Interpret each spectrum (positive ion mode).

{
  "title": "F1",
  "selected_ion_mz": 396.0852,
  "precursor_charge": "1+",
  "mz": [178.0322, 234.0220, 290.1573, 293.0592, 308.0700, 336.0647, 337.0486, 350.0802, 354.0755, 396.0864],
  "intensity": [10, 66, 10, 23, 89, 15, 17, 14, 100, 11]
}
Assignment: Likely iron adduct ion: FeC17H24O7+. Confidence 0.72. RT 2.9 min.

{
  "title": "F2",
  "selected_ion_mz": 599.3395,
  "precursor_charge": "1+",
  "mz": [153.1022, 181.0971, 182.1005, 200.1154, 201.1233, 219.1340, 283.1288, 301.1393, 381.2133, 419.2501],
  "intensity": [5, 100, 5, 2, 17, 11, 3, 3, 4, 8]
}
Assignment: Best ion formula, uncertain: C27H47N6O9+. Another ion of the same compound would help confirm this. Confidence 0.68. RT 2.9 min.
Peaks: m/z 153.1022 C8H13N2O+; m/z 181.0971 C9H13N2O2+; m/z 201.1233 C9H17N2O3+; m/z 219.1340 C9H19N2O4+; m/z 419.2501 C18H35N4O7+

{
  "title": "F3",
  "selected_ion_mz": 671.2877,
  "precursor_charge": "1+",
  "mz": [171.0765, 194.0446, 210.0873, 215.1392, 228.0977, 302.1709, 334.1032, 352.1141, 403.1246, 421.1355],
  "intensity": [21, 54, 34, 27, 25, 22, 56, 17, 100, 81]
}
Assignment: Low-mass fragments fit 171.0765 C7H11N2O3+. No formula scored well. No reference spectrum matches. RT 2.9 min.

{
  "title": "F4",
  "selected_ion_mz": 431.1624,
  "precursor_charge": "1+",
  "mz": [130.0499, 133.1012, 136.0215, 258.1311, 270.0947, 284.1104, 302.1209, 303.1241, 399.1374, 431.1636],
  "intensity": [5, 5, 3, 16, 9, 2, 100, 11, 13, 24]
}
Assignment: Mass differences fit CH4O to 399.1374, C5H7NO3 to 302.1209. Low-mass fragments fit 133.1012 C10H13+. Formula candidates: C22H27N2O5S+ 0.21. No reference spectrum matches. RT 2.9 min.

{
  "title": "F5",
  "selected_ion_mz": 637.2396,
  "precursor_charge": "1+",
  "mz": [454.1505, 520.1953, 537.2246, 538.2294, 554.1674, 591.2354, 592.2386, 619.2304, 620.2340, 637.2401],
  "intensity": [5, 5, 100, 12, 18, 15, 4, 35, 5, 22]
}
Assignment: Mass differences fit H2O to 619.2304, CH2O2 to 591.2354. Formula candidates: C33H37N2O11+ 0.56. Top candidate: [M+H]+ of C33H36N2O11. If C33H37N2O11+: fragments: 619.2304 C33H35N2O10+, 591.2354 C32H35N2O9+, 554.1674 C28H28NO11+, 537.2246 C29H33N2O8+, 520.1953 C29H30NO8+, 454.1505 C24H24NO8+. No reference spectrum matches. RT 3.0 min.

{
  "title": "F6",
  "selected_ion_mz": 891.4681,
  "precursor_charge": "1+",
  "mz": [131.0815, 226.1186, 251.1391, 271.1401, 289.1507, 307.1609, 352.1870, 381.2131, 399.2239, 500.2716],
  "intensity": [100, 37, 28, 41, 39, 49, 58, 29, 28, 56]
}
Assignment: Low-mass fragments fit 131.0815 C5H11N2O2+. No formula scored well. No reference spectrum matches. RT 3.0 min.

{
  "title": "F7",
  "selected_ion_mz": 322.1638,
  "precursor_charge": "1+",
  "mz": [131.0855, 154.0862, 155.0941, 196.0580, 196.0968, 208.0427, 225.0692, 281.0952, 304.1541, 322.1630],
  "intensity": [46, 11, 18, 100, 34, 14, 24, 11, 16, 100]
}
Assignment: Mass differences fit H2O to 304.1541. Low-mass fragments fit 131.0855 C10H11+. No formula scored well. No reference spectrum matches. RT 3.0 min.

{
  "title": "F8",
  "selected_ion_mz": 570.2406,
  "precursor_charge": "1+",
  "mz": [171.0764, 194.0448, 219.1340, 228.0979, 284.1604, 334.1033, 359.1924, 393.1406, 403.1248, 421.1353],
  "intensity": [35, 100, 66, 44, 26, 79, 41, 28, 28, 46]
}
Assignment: Low-mass fragments fit 171.0764 C7H11N2O3+. No formula scored well. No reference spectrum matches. RT 3.0 min.

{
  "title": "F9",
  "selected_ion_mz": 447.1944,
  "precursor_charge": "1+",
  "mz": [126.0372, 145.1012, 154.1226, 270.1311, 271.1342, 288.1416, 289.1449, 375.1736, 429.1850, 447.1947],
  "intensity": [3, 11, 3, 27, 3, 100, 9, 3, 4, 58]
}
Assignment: Formula candidates: C23H31N2O5S+ 0.63. Top candidate: [M+H]+ of C23H30N2O5S. If C23H31N2O5S+: fragments: 288.1416 C17H22NOS+, 270.1311 C17H20NS+, 145.1012 C11H13+. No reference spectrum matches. RT 3.0 min.

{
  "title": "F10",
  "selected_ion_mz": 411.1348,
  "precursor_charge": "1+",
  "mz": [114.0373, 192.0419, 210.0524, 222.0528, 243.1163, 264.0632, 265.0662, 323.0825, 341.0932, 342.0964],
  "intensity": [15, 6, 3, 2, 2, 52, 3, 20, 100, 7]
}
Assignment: Formula candidates: C20H24N2NaO4S+ 0.17. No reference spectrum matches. RT 3.0 min.

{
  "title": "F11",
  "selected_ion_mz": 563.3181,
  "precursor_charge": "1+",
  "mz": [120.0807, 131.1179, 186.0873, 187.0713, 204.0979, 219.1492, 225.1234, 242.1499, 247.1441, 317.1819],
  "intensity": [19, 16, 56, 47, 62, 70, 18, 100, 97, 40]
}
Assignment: Likely formula C27H42N6O7 ([M+H]+, ion C27H43N6O7+). Confidence 0.80. RT 3.1 min.
Chance of each structure for C27H42N6O7 [M+H]+: CC(C)CC(NC(=O)C(CCC(N)=O)NC(=O)C(NC(=O)C(N)Cc1ccccc1)C(C)C)C(=O)NCC(=O)O (in silico): 0.10; CC(C)CC(NC(=O)C(NC(=O)C(N)Cc1ccccc1)C(C)C)C(=O)NC(C)C(=O)NC(CC(N)=O)C(=O)O (in silico): 0.03; CC(C)CC(N)C(=O)NC(C)C(=O)NC(CC(N)=O)C(=O)NC(Cc1ccccc1)C(=O)NC(C(=O)O)C(C)C: 0.03; none of these: 0.84
Peaks: m/z 120.0807 C8H10N+; m/z 131.1179 C6H15N2O+; m/z 186.0873 C7H12N3O3+; m/z 187.0713 C7H11N2O4+; m/z 204.0979 C7H14N3O4+; m/z 219.1492 C13H19N2O+; m/z 225.1234 C11H17N2O3+; m/z 242.1499 C11H20N3O3+; m/z 247.1441 C14H19N2O2+; m/z 317.1819 C13H25N4O5+

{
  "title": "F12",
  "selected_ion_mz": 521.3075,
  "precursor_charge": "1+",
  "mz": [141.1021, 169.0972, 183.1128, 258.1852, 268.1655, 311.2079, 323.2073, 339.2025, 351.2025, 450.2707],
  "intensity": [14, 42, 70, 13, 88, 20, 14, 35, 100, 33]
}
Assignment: Best ion formula, uncertain: C25H41N6O6+. Likely class: Carboxylic acids and derivatives. Confidence 0.82. RT 3.1 min.
Peaks: m/z 141.1021 C7H13N2O+; m/z 169.0972 C8H13N2O2+; m/z 183.1128 C9H15N2O2+; m/z 258.1852 C17H24NO+; m/z 268.1655 C13H22N3O3+; m/z 311.2079 C15H27N4O3+; m/z 323.2073 C16H27N4O3+; m/z 339.2025 C16H27N4O4+; m/z 351.2025 C17H27N4O4+; m/z 450.2707 C22H36N5O5+ (C3H5NO lost)

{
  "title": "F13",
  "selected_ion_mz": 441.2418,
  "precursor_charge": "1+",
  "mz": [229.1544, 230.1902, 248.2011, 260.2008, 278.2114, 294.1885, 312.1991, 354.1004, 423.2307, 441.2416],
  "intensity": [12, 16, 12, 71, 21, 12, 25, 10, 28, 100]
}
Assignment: Likely formula C22H36N2O5S ([M+H]+, ion C22H37N2O5S+). Confidence 0.84. RT 3.1 min.
Peaks: m/z 229.1544 C11H21N2O3+; m/z 230.1902 C16H24N+; m/z 248.2011 C16H26NO+; m/z 260.2008 C17H26NO+; m/z 278.2114 C17H28NO2+; m/z 294.1885 C17H28NOS+; m/z 312.1991 C17H30NO2S+; m/z 423.2307 C22H35N2O4S+ (H2O lost); m/z 441.2416 precursor

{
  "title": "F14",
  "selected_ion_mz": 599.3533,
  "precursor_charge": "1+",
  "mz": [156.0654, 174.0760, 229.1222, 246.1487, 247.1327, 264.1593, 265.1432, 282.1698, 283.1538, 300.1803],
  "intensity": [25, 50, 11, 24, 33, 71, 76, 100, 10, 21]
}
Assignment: Best ion formula, uncertain: C30H51N2O10+. Confidence 0.78. RT 3.1 min.
Peaks: m/z 156.0654 C7H10NO3+; m/z 174.0760 C7H12NO4+; m/z 229.1222 C15H17O2+; m/z 246.1487 C15H20NO2+; m/z 247.1327 C15H19O3+; m/z 264.1593 C15H22NO3+; m/z 265.1432 C15H21O4+; m/z 282.1698 C15H24NO4+; m/z 283.1538 C15H23O5+; m/z 300.1803 C15H26NO5+

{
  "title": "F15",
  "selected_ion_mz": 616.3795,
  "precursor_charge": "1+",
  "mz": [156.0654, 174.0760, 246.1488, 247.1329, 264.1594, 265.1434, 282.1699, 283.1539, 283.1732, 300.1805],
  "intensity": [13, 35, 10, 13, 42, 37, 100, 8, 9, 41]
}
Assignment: Best ion formula, uncertain: C30H54N3O10+. Another ion of the same compound would help confirm this. Confidence 0.68. RT 3.1 min.
Peaks: m/z 156.0654 C7H10NO3+; m/z 174.0760 C7H12NO4+; m/z 246.1488 C15H20NO2+; m/z 247.1329 C15H19O3+; m/z 264.1594 C15H22NO3+; m/z 265.1434 C15H21O4+; m/z 282.1699 C15H24NO4+; m/z 283.1539 C15H23O5+; m/z 300.1805 C15H26NO5+

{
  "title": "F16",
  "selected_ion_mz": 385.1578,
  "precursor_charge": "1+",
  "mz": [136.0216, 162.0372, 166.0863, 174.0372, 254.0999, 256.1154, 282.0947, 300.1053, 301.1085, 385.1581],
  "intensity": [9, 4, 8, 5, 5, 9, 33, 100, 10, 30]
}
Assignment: Formula candidates: C21H25N2O3S+ 0.52. Top candidate: [M+H]+ of C21H24N2O3S. If C21H25N2O3S+: fragment formulas: 300.1053 C17H18NO2S+, 282.0947 C17H16NOS+, 256.1154 C16H18NS+, 254.0999 C16H16NS+, 174.0372 C10H8NS+, 166.0863 C9H12NO2+, 136.0216 C7H6NS+. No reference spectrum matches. RT 3.1 min.

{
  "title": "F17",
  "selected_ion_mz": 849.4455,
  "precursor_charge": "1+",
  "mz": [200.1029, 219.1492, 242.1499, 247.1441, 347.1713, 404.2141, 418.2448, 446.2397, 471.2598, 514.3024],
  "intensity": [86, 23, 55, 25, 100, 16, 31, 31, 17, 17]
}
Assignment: No formula scored well. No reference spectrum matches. RT 3.1 min.

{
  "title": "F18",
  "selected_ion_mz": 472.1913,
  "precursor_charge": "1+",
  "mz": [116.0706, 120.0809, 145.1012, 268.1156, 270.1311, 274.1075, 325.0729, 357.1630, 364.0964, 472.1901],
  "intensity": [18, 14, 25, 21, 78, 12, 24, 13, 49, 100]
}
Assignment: Low-mass fragments fit 145.1012 C11H13+, 120.0809 C8H10N+, 116.0706 C5H10NO2+. Formula candidates: C24H30N3O5S+ 0.08. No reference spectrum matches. RT 3.2 min.

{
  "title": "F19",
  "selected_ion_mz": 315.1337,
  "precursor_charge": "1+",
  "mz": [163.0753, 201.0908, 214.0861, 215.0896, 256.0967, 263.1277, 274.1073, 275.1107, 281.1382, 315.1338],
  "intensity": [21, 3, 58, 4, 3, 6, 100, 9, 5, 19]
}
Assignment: Best ion formula, uncertain: C17H19N2O4+. Confidence 0.58. RT 3.2 min.
Peaks: m/z 163.0753 C10H11O2+; m/z 214.0861 C13H12NO2+; m/z 274.1073 C15H16NO4+ (C2H3N lost); m/z 315.1338 precursor

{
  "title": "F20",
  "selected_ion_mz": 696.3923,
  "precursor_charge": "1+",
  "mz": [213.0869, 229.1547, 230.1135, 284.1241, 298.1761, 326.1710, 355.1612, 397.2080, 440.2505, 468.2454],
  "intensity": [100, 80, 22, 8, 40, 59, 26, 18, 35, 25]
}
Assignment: Best ion formula, uncertain: C32H54N7O10+. Confidence 0.60. RT 3.2 min.
Peaks: m/z 213.0869 C9H13N2O4+; m/z 229.1547 C11H21N2O3+; m/z 230.1135 C9H16N3O4+; m/z 468.2454 C21H34N5O7+

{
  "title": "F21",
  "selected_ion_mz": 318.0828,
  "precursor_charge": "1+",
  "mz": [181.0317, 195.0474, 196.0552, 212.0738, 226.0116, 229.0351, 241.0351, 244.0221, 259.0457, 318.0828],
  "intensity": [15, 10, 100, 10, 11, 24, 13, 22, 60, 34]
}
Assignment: Formula candidates: C13H20NO4S2+ 0.71. Top candidate: [M+H]+ of C13H19NO4S2. If C13H20NO4S2+: fragment formulas: 259.0457 C11H15O3S2+, 241.0351 C11H13O2S2+, 229.0351 C10H13O2S2+, 212.0738 C10H14NO2S+, 195.0474 C10H11O2S+, 181.0317 C9H9O2S+. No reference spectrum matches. RT 3.2 min.

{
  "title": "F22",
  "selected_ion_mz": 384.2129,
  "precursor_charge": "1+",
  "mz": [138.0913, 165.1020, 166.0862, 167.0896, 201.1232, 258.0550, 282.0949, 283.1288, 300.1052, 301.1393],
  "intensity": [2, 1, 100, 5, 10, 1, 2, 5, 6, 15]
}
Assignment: Best ion formula, uncertain: C18H30N3O6+. Confidence 0.58. RT 3.2 min.
Peaks: m/z 166.0862 C9H12NO2+; m/z 201.1232 C9H17N2O3+; m/z 283.1288 C13H19N2O5+; m/z 301.1393 C13H21N2O6+ (C5H9N lost)

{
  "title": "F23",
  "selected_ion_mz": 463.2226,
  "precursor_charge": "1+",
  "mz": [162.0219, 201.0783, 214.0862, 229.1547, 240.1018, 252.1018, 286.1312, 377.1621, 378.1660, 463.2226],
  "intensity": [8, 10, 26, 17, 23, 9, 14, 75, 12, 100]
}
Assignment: Likely formula C27H30N2O5 ([M+H]+, ion C27H31N2O5+). Confidence 0.74. RT 3.2 min.
Peaks: m/z 201.0783 C12H11NO2+•; m/z 214.0862 C13H12NO2+; m/z 229.1547 C11H21N2O3+; m/z 240.1018 C15H14NO2+; m/z 252.1018 C16H14NO2+; m/z 286.1312 C16H18N2O3+•; m/z 377.1621 C23H23NO4+•; m/z 463.2226 precursor

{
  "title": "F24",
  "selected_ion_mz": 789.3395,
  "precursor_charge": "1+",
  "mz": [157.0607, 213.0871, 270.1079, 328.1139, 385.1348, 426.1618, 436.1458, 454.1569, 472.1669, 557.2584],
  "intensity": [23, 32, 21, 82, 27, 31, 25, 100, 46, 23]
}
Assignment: Low-mass fragments fit 157.0607 C6H9N2O3+. No formula scored well. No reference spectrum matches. RT 3.2 min.

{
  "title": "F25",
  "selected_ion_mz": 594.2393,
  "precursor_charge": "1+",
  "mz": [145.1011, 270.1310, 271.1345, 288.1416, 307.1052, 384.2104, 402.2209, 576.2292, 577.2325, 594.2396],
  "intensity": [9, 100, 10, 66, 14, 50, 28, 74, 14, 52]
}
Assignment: Mass differences fit H2O to 576.2292. Low-mass fragments fit 145.1011 C11H13+. No formula scored well. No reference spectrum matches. RT 3.2 min.

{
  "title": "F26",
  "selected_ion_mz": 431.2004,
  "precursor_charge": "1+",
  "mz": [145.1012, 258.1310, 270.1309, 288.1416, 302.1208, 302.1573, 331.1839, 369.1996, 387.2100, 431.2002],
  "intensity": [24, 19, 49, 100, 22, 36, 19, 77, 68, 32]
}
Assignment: Mass differences fit CO2 to 387.2100, C5H7NO3 to 302.1573. Low-mass fragments fit 145.1012 C11H13+. Formula candidates: C23H31N2O4S+ 0.37. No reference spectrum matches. RT 3.2 min.

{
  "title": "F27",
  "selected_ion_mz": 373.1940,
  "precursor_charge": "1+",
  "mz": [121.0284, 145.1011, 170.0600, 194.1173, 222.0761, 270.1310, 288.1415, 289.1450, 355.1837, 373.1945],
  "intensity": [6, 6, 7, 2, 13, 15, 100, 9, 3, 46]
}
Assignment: Low-mass fragments fit 145.1011 C11H13+. Formula candidates: C21H29N2O2S+ 0.50. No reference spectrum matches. RT 3.2 min.

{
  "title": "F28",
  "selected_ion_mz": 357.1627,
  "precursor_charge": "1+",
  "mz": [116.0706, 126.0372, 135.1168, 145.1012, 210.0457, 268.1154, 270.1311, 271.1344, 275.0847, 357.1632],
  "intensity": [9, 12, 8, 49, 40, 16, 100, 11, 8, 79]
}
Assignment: Formula candidates: C20H25N2O2S+ 0.60. Top candidate: [M+H]+ of C20H24N2O2S. If C20H25N2O2S+: fragment formulas: 275.0847 C14H15N2O2S+, 270.1311 C17H20NS+, 268.1154 C17H18NS+, 145.1012 C11H13+, 135.1168 C10H15+, 126.0372 C6H8NS+, 116.0706 C5H10NO2+. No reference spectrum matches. RT 3.3 min.

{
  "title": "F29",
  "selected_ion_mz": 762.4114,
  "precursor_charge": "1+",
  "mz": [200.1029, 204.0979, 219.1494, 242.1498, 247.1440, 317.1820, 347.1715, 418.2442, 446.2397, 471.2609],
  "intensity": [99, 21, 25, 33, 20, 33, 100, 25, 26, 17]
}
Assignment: No formula scored well. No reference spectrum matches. RT 3.3 min.

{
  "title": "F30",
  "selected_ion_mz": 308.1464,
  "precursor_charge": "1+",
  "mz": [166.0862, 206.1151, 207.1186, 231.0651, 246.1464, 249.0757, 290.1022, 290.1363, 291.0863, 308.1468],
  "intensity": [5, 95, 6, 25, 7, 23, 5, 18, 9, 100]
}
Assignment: Likely formula C14H23NO5 ([M+Na]+, ion C14H23NNaO5+). Confidence 0.80. RT 3.3 min.
Chance of each structure for C14H23NO5 [M+Na]+: CCC=C(C)C(=O)NCC(=O)C(C)C(O)C(C)C(=O)O: 0.20; none of these: 0.80
Peaks: m/z 166.0862 C9H12NO2+; m/z 206.1151 C10H17NNaO2+; m/z 246.1464 C13H21NNaO2+ (CH2O3 lost); m/z 290.1363 C14H21NNaO4+ (H2O lost); m/z 308.1468 precursor

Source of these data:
Species: Streptomyces sp.
Acquired on: Q Exactive
Preparation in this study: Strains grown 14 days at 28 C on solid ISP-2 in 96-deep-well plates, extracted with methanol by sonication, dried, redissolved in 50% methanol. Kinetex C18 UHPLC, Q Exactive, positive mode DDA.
Time: 14 days
Extract: methanol
Method: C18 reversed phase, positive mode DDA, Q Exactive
Material: culture extract
Medium: ISP-2 agar
Title: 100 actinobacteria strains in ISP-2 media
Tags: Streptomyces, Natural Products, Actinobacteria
